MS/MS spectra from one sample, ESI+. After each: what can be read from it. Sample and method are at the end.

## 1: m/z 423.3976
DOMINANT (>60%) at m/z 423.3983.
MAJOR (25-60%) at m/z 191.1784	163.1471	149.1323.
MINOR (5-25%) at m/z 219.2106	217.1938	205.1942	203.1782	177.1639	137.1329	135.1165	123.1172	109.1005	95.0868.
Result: Tentative composition C31H51+. (p = 0.80). Retention time: 17.3 min.

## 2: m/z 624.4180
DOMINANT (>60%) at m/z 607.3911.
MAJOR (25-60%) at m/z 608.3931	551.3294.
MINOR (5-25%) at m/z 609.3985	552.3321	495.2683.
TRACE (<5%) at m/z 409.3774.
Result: Losses from the precursor: NH3 to 607.3911. Formula candidates: C33H58N3O8+, score 0.29; C31H63NO9P+, score 0.12. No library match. Retention time: 17.2 min.

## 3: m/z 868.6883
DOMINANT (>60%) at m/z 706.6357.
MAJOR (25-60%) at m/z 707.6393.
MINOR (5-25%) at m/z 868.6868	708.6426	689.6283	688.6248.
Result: Losses from the precursor: C6H10O5 to 706.6357, C6H12O6 to 688.6248. No formula scored well. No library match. Retention time: 17.1 min.

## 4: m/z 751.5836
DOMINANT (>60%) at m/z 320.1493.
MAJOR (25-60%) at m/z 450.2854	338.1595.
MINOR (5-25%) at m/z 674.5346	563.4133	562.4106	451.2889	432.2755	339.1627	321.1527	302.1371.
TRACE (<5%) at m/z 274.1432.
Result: Tentative composition C48H79O6+. This ion alone may not settle the call. Some main peaks are unassigned, so the spectrum may be mixed. Retention time: 17.0 min.

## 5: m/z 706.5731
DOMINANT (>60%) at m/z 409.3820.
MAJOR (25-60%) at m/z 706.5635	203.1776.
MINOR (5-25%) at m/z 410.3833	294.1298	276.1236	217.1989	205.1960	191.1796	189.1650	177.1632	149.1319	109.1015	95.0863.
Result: Small ions: 109.1015 C8H13+, 95.0863 C7H11+. No formula scored well. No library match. Retention time: 17.2 min.

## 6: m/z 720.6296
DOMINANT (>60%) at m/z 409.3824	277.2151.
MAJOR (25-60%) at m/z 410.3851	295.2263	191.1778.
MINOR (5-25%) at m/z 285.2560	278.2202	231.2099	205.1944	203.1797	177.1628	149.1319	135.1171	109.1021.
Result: Small ions: 135.1171 C10H15+, 109.1021 C8H13+. Formula candidates: C48H82NO3+, score 0.20. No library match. Retention time: 17.3 min.

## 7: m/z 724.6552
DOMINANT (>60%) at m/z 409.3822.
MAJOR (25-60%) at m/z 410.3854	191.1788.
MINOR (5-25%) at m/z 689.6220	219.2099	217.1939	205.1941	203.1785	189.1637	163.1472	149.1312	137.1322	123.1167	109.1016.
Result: Losses from the precursor: H2O + NH3 to 689.6220. Small ions: 109.1016 C8H13+. Formula candidates: C48H86NO3+, score 0.28. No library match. Retention time: 17.4 min.

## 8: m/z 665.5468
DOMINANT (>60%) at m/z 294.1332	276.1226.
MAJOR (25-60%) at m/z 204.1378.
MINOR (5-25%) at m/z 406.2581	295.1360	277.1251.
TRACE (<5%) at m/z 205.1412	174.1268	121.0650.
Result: Tentative composition C39H73N2O6+. (p = 0.51). Retention time: 17.2 min.

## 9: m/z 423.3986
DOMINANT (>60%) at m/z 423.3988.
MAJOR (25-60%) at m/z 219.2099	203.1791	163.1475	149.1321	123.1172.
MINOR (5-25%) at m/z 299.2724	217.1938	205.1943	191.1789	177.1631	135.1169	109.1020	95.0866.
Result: Tentative composition C31H51+. (p = 0.81). Retention time: 17.1 min.

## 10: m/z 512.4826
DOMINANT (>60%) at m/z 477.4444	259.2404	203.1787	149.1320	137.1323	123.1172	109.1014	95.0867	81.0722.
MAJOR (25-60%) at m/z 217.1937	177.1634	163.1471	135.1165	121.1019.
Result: Losses from the precursor: H2O + NH3 to 477.4444. C35H62NO+; most likely C35H58O as [M+NH4]+. No structure assigned. (p = 0.83). Retention time: 17.4 min.

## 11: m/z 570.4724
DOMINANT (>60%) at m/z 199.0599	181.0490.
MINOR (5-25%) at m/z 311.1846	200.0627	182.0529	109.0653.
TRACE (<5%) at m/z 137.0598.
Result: C33H64NO6+; most likely C33H60O6 as [M+NH4]+. No structure assigned. (p = 0.84). Retention time: 17.1 min.
Possible structures for C33H60O6 [M+NH4]+ (probability): tris(2-ethylhexyl) cyclohexane-1,2,4-tricarboxylate, CCCCC(CC)COC(=O)C1CCC(C(=O)OCC(CC)CCCC)C(C(=O)OCC(CC)CCCC)C1: 0.16; tris(2-ethylhexyl) cyclohexane-1,2,3-tricarboxylate, CCCCC(CC)COC(=O)C1CCCC(C(=O)OCC(CC)CCCC)C1C(=O)OCC(CC)CCCC: 0.10; tris(2-ethylhexyl) cyclohexane-1,3,5-tricarboxylate, CCCCC(CC)COC(=O)C1CC(C(=O)OCC(CC)CCCC)CC(C(=O)OCC(CC)CCCC)C1: 0.07; trioctyl cyclohexane-1,3,5-tricarboxylate, CCCCCCCCOC(=O)C1CC(C(=O)OCCCCCCCC)CC(C(=O)OCCCCCCCC)C1: 0.05; tris(6-methylheptyl) cyclohexane-1,3,5-tricarboxylate, CC(C)CCCCCOC(=O)C1CC(C(=O)OCCCCCC(C)C)CC(C(=O)OCCCCCC(C)C)C1: 0.04; none of these: 0.58

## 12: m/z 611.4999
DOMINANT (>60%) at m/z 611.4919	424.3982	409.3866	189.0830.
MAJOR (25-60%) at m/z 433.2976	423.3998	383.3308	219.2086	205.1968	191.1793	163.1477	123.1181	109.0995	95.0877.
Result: Small ions: 123.1181 C9H15+. No formula scored well. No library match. Retention time: 17.2 min.

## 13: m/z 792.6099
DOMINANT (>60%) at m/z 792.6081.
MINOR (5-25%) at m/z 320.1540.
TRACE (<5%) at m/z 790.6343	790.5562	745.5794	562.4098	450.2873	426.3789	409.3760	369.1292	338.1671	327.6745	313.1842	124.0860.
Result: No formula scored well. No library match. Retention time: 17.0 min.

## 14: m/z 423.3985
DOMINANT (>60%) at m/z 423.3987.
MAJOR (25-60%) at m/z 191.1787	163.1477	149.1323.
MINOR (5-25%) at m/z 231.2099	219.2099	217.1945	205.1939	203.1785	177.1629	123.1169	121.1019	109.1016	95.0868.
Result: Tentative composition C31H51+. (p = 0.80). Retention time: 17.3 min.

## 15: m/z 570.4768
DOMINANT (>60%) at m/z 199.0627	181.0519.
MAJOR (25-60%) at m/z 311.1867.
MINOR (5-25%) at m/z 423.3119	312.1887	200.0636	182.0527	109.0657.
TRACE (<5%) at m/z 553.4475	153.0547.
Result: C33H64NO6+; most likely C33H60O6 as [M+NH4]+. No structure assigned. Retention time: 17.2 min.

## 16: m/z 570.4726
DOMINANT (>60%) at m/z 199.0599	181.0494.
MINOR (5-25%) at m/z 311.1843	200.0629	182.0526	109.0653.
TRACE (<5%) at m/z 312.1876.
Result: C33H64NO6+; most likely C33H60O6 as [M+NH4]+. No structure assigned. (p = 0.84). Retention time: 17.1 min.
Possible structures for C33H60O6 [M+NH4]+ (probability): tris(2-ethylhexyl) cyclohexane-1,2,4-tricarboxylate, CCCCC(CC)COC(=O)C1CCC(C(=O)OCC(CC)CCCC)C(C(=O)OCC(CC)CCCC)C1: 0.16; tris(2-ethylhexyl) cyclohexane-1,2,3-tricarboxylate, CCCCC(CC)COC(=O)C1CCCC(C(=O)OCC(CC)CCCC)C1C(=O)OCC(CC)CCCC: 0.10; tris(2-ethylhexyl) cyclohexane-1,3,5-tricarboxylate, CCCCC(CC)COC(=O)C1CC(C(=O)OCC(CC)CCCC)CC(C(=O)OCC(CC)CCCC)C1: 0.07; trioctyl cyclohexane-1,3,5-tricarboxylate, CCCCCCCCOC(=O)C1CC(C(=O)OCCCCCCCC)CC(C(=O)OCCCCCCCC)C1: 0.05; tris(6-methylheptyl) cyclohexane-1,3,5-tricarboxylate, CC(C)CCCCCOC(=O)C1CC(C(=O)OCCCCCC(C)C)CC(C(=O)OCCCCCC(C)C)C1: 0.04; none of these: 0.58

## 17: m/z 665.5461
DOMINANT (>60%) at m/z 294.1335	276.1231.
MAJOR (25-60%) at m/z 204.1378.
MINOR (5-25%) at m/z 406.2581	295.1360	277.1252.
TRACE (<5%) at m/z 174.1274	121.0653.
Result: Tentative composition C39H73N2O6+. (p = 0.51). Retention time: 17.3 min.

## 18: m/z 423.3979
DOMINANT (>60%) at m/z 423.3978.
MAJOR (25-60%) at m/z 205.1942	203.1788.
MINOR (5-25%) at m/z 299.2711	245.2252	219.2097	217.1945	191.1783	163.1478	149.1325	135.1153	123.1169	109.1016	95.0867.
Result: Tentative composition C31H51+. (p = 0.81). Retention time: 17.0 min.

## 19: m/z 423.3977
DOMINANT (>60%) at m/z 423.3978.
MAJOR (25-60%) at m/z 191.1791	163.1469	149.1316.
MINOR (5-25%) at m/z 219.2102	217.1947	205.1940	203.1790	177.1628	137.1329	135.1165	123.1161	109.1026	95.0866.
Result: Tentative composition C31H51+. (p = 0.80). Retention time: 17.3 min.

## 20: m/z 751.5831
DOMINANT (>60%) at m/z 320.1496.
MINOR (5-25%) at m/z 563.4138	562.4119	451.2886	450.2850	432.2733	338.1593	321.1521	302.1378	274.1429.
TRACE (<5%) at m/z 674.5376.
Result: Formula candidates: C43H79N2O8+, score 0.17. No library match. Retention time: 17.1 min.

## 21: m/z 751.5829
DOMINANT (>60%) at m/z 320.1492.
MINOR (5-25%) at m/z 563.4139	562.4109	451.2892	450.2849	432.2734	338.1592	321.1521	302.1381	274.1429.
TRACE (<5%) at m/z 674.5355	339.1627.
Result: Formula candidates: C43H79N2O8+, score 0.16. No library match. Retention time: 17.1 min.

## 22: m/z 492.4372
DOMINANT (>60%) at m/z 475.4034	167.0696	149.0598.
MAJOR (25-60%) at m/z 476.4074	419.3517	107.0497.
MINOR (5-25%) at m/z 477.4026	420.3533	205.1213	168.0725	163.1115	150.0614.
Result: Formula candidates: C31H58NO3+, score 0.24. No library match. Retention time: 17.1 min.

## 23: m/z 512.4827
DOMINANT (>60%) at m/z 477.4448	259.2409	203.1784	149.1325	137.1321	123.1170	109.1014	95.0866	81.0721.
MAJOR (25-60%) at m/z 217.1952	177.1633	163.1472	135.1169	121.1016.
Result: Losses from the precursor: H2O + NH3 to 477.4448. C35H62NO+; most likely C35H58O as [M+NH4]+. No structure assigned. (p = 0.83). Retention time: 17.4 min.

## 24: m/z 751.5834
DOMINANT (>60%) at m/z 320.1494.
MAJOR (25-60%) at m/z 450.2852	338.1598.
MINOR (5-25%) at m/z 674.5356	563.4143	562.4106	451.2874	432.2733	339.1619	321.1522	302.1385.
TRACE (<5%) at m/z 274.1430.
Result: Tentative composition C48H79O6+. This ion alone may not settle the call. Some main peaks are unassigned, so the spectrum may be mixed. Retention time: 17.0 min.

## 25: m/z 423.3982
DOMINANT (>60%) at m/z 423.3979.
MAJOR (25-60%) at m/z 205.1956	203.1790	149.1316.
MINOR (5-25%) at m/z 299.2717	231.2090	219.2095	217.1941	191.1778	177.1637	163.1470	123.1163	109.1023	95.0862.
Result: Tentative composition C31H51+. (p = 0.81). Retention time: 17.0 min.

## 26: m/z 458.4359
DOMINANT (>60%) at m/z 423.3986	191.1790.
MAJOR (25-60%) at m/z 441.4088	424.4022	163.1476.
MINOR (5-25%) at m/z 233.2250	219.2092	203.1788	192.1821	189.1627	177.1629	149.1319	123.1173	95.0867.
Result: Losses from the precursor: NH3 to 441.4088, H2O + NH3 to 423.3986. Ion formula C31H56NO+; adduct and structure open. This scan alone may not settle the call. (p = 0.92). Retention time: 17.3 min.

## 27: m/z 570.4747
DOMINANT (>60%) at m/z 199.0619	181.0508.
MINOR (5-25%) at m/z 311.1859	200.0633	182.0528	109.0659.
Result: C33H64NO6+; most likely C33H60O6 as [M+NH4]+. No structure assigned. (p = 0.84). Retention time: 17.1 min.
Possible structures for C33H60O6 [M+NH4]+ (probability): tris(2-ethylhexyl) cyclohexane-1,2,4-tricarboxylate, CCCCC(CC)COC(=O)C1CCC(C(=O)OCC(CC)CCCC)C(C(=O)OCC(CC)CCCC)C1: 0.16; tris(2-ethylhexyl) cyclohexane-1,2,3-tricarboxylate, CCCCC(CC)COC(=O)C1CCCC(C(=O)OCC(CC)CCCC)C1C(=O)OCC(CC)CCCC: 0.10; tris(2-ethylhexyl) cyclohexane-1,3,5-tricarboxylate, CCCCC(CC)COC(=O)C1CC(C(=O)OCC(CC)CCCC)CC(C(=O)OCC(CC)CCCC)C1: 0.07; trioctyl cyclohexane-1,3,5-tricarboxylate, CCCCCCCCOC(=O)C1CC(C(=O)OCCCCCCCC)CC(C(=O)OCCCCCCCC)C1: 0.05; tris(6-methylheptyl) cyclohexane-1,3,5-tricarboxylate, CC(C)CCCCCOC(=O)C1CC(C(=O)OCCCCCC(C)C)CC(C(=O)OCCCCCC(C)C)C1: 0.04; none of these: 0.58

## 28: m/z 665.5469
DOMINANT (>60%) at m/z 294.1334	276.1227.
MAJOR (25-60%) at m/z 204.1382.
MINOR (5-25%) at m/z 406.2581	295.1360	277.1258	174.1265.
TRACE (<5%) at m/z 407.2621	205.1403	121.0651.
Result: Tentative composition C39H73N2O6+. (p = 0.51). Retention time: 17.3 min.

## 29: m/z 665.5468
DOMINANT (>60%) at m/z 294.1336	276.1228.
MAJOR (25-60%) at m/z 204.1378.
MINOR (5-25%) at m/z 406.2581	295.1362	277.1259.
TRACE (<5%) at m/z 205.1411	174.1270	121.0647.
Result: Tentative composition C39H73N2O6+. (p = 0.51). Retention time: 17.2 min.

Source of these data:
Sample origin: Euphorbia segetalis
Mass spectrometer: Maxis II q-TOF
Preparation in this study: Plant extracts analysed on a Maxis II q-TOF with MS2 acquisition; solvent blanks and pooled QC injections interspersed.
Material: stem
Study: Various plant parts
